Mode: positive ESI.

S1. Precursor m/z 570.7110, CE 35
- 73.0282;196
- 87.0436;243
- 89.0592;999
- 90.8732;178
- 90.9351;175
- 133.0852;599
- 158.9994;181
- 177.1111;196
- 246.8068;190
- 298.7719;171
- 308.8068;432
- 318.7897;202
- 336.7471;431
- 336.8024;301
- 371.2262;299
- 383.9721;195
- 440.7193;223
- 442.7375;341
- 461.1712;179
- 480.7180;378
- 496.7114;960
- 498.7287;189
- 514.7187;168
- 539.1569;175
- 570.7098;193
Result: Reads as inorganic or metal-containing ion. Confidence 0.65. RT 6.6 min.

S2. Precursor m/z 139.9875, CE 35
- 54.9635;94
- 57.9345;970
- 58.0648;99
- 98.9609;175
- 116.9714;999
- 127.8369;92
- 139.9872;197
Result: Reads as inorganic or metal-containing ion. Confidence 0.80. RT 6.6 min.

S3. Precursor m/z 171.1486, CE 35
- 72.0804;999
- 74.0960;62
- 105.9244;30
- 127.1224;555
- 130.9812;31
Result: Likely formula C9H18N2O ([M+H]+, ion C9H19N2O+). Confidence 0.74. RT 6.7 min.
Assigned peaks: 127.1224: C7H15N2+ (loss of C2H4O); 74.0960: C4H12N+ (loss of C5H7NO); 72.0804: C4H10N+ (loss of C5H9NO)

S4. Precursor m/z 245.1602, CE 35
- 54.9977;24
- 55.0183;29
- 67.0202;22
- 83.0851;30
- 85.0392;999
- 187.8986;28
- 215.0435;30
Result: Ion formula probably C10H21N4O3+. This scan alone may not settle the call. Confidence 0.77. RT 6.8 min.
Assigned peaks: 85.0392: C3H5N2O+

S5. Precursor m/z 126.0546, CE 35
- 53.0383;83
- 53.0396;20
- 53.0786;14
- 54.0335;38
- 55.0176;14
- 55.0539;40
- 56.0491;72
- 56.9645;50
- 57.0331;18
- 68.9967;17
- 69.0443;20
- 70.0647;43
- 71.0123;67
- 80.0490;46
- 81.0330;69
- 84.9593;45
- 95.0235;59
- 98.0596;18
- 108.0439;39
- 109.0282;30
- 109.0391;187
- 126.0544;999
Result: Likely formula C6H7NO2 ([M+H]+, ion C6H8NO2+). Confidence 0.94. RT 6.8 min.
Assigned peaks: 126.0544: precursor; 109.0282: C6H5O2+ (loss of NH3); 108.0439: C6H6NO+ (loss of H2O); 98.0596: C5H8NO+ (loss of CO); 81.0330: C5H5O+ (loss of CH3NO); 80.0490: C5H6N+ (loss of CH2O2); 71.0123: C3H3O2+ (loss of C3H5N); 70.0647: C4H8N+ (loss of C2O2); 68.9967: C3HO2+ (loss of C3H7N); 57.0331: C3H5O+ (loss of C3H3NO); 56.0491: C3H6N+ (loss of C3H2O2); 55.0539: C4H7+ (loss of C2HNO2); 55.0176: C3H3O+ (loss of C3H5NO); 54.0335: C3H4N+ (loss of C3H4O2); 53.0383: C4H5+ (loss of C2H3NO2)
Candidates for C6H7NO2 [M+H]+, with the chance of each: 2-methyl-4H-1,4-oxazepin-5-one, CC1=CNC(=O)C=CO1, p=6%; Cc1occc(=O)c1N (in silico), p=4%; Cc1c(N)occc1=O (in silico), p=3%; not listed, p=87%

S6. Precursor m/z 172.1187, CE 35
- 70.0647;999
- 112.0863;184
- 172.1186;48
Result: Likely formula C6H13N5O ([M+H]+, ion C6H14N5O+). Confidence 0.87. RT 6.8 min.
Assigned peaks: 172.1186: precursor; 112.0863: C5H10N3+ (loss of CH4N2O); 70.0647: C4H8N+

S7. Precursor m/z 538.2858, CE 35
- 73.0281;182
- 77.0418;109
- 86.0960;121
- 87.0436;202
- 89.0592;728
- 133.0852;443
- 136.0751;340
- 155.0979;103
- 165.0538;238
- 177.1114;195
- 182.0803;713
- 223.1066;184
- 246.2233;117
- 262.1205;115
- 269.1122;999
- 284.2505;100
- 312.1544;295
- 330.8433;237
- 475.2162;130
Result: Likely formula C25H36N4O8 ([M+NH4]+, ion C25H40N5O8+). Confidence 0.82. The spectrum may be mixed. RT 6.9 min.
Assigned peaks: 475.2162: C23H31N4O7+ (loss of C2H9NO); 312.1544: C14H22N3O5+; 269.1122: C12H17N2O5+; 262.1205: C18H16NO+; 223.1066: C11H15N2O3+; 182.0803: C9H12NO3+; 177.1114: C8H17O4+; 165.0538: C9H9O3+; 136.0751: C8H10NO+; 133.0852: C6H13O3+; 89.0592: C4H9O2+; 87.0436: C4H7O2+; 86.0960: C5H12N+; 73.0281: C3H5O2+

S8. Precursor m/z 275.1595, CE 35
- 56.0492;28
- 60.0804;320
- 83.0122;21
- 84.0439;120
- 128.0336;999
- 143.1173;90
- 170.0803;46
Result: Ion formula probably C12H23N2O5+. Confidence 0.81. RT 6.9 min.
Assigned peaks: 170.0803: C8H12NO3+; 143.1173: C7H15N2O+; 128.0336: C5H6NO3+; 84.0439: C4H6NO+; 60.0804: C3H10N+

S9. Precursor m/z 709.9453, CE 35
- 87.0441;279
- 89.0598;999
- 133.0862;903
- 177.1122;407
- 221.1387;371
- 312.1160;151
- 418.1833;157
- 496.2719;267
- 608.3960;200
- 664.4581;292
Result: No formula scored well. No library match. The spectrum may be mixed. RT 6.9 min.

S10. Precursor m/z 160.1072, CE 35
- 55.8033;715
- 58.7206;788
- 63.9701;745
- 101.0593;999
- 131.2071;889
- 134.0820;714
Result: Ion formula C6H14N3O2+; adduct and structure open. This scan alone may not settle the call. Some main peaks are unassigned, so the spectrum may be mixed. The spectrum may be mixed. RT 7.0 min.

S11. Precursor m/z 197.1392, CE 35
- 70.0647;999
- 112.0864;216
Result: Likely formula C9H16N4O ([M+H]+, ion C9H17N4O+). Confidence 0.83. RT 7.0 min.
Assigned peaks: 112.0864: C5H10N3+ (loss of C4H7NO); 70.0647: C4H8N+

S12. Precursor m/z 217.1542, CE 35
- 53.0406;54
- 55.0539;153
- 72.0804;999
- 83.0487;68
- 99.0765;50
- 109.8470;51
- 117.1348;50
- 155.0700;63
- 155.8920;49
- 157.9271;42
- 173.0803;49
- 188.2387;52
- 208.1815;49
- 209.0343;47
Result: Likely formula C10H20N2O3 ([M+H]+, ion C10H21N2O3+). This scan alone may not settle the call. Confidence 0.92. RT 7.2 min.
Assigned peaks: 83.0487: C5H7O+; 72.0804: C4H10N+; 55.0539: C4H7+
Candidates for C10H20N2O3 [M+H]+, with the chance of each: Valylvaline, CC(C)C(N)C(=O)NC(C(=O)O)C(C)C, p=19%; not listed, p=81%

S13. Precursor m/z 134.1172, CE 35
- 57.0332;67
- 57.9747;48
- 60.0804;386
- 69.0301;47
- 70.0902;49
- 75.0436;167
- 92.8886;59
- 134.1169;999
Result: Likely formula C6H16NO2 ([M]+, ion C6H16NO2+). Confidence 0.70. RT 7.2 min.
Assigned peaks: 134.1169: precursor; 75.0436: C3H7O2+ (loss of C3H9N); 60.0804: C3H10N+ (loss of C3H6O2); 57.0332: C3H5O+ (loss of C3H11NO)
Candidates for C6H16NO2 [M]+, with the chance of each: 2,3-dihydroxypropyl(trimethyl)azanium, C[N+](C)(C)CC(O)CO, p=46%; not listed, p=54%

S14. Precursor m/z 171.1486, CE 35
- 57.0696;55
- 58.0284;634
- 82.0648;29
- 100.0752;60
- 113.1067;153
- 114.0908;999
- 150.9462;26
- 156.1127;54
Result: Likely formula C9H18N2O ([M+H]+, ion C9H19N2O+). Confidence 0.74. RT 7.2 min.
Assigned peaks: 114.0908: C6H12NO+ (loss of C3H7N); 113.1067: C6H13N2+ (loss of C3H6O); 100.0752: C5H10NO+ (loss of C4H9N); 58.0284: C2H4NO+; 57.0696: C4H9+

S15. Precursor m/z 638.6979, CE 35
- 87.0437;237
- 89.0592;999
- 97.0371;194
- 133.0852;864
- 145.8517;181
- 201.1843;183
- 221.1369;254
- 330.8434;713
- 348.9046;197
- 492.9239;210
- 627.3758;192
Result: No formula scored well. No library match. The spectrum may be mixed. RT 7.2 min.

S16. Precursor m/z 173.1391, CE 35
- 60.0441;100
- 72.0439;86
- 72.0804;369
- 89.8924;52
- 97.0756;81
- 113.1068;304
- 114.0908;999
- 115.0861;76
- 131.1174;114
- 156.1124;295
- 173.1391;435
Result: Likely Acetylagmatine, CC(=O)NCCCCNC(=N)N (C7H16N4O, [M+H]+). Confidence 0.80. RT 7.3 min.
Assigned peaks: 173.1391: precursor; 156.1124: C7H14N3O+ (loss of NH3); 131.1174: C6H15N2O+ (loss of CH2N2); 115.0861: C5H11N2O+ (loss of C2H6N2); 114.0908: C6H12NO+ (*CCCCNC(C)=O); 113.1068: C6H13N2+ (loss of CH4N2O); 97.0756: C5H9N2+ (loss of C2H8N2O); 72.0804: C4H10N+; 72.0439: C3H6NO+; 60.0441: C2H6NO+
Candidates for C7H16N4O [M+H]+, with the chance of each: Acetylagmatine, CC(=O)NCCCCNC(=N)N, p=80%; not listed, p=20%

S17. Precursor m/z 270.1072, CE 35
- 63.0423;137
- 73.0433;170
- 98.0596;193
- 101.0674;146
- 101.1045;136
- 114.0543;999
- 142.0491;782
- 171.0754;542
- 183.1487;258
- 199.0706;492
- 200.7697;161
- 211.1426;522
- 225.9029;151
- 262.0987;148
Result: Ion formula probably C11H16N3O5+. Confidence 0.51. RT 7.3 min.
Assigned peaks: 199.0706: C8H11N2O4+ (loss of C3H5NO); 171.0754: C7H11N2O3+ (loss of C4H5NO2); 142.0491: C6H8NO3+; 114.0543: C5H8NO2+; 98.0596: C5H8NO+

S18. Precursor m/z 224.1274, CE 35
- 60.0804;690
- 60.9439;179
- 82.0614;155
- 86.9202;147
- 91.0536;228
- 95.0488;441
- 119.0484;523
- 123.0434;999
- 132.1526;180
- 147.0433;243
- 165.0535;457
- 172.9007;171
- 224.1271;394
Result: Likely tyrosine betaine, C[N+](C)(C)C(Cc1ccc(O)cc1)C(=O)O (C12H18NO3, [M]+). Class: Carboxylic acids and derivatives. Confidence 0.74. RT 7.3 min.
Assigned peaks: 224.1271: precursor; 165.0535: C9H9O3+ (*C(Cc1ccc(O)cc1)C(=O)O); 147.0433: C9H7O2+ (loss of C3H11NO); 123.0434: C7H7O2+; 119.0484: C8H7O+; 95.0488: C6H7O+ (*c1ccc(O)cc1); 91.0536: C7H7+ benzyl/tropylium; 60.0804: C3H10N+ protonated trimethylamine
Candidates for C12H18NO3 [M]+, with the chance of each: tyrosine betaine, C[N+](C)(C)C(Cc1ccc(O)cc1)C(=O)O, p=74%; not listed, p=26%

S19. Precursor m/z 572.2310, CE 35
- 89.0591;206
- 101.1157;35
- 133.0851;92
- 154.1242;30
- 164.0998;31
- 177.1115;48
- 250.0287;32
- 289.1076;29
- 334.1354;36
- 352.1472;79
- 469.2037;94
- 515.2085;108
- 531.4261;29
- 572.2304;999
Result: Likely formula C25H35N5O9 ([M+Na]+, ion C25H35N5NaO9+). This scan alone may not settle the call. Confidence 0.84. The spectrum may be mixed. RT 7.4 min.
Assigned peaks: 572.2304: precursor; 515.2085: C23H32N4NaO8+ (loss of C2H3NO); 469.2037: C22H30N4NaO6+; 334.1354: C14H21N3NaO5+; 289.1076: C17H13N4O+; 250.0287: C6H8N3O8+; 177.1115: C8H17O4+; 133.0851: C6H13O3+; 89.0591: C4H9O2+

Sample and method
Organism: Homo sapiens
Acquired on: Obitrap ID-X Tribrid
Study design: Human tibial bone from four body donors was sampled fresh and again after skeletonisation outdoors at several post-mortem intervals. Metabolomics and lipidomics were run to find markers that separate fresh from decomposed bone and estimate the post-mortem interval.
This injection: decomposition stage: Fresh; method: HILIC, positive ESI, metabolomics; time: 2-10 days (fresh, pre-placement); clinical group: deceased body donor; material: tibial bone
Data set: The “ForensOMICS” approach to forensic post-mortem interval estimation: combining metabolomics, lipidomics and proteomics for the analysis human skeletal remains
